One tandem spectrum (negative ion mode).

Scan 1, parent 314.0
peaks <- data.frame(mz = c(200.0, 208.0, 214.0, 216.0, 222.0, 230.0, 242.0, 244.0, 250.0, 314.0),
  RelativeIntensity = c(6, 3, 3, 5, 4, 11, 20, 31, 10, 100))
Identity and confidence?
[M-H]- of C14H9ClF3NO2; best candidate, uncertain: Efavirenz, O=C1Nc2ccc(Cl)cc2C(C#CC2CC2)(C(F)(F)F)O1. Likely class: Benzoxazines. Confidence 0.56.
Structure candidates for C14H9ClF3NO2 [M-H]-, most likely first: 56% Efavirenz, O=C1Nc2ccc(Cl)cc2C(C#CC2CC2)(C(F)(F)F)O1; 8% C#CC1(C2(C(F)(F)F)OC(=O)Nc3ccc(Cl)cc32)CC1; 5% CC=CC#CC1(C(F)(F)F)OC(=O)Nc2ccc(Cl)cc21; 4% C#CN1C(=O)OC(C2CC2)(C(F)(F)F)c2cc(Cl)ccc21; 27% other
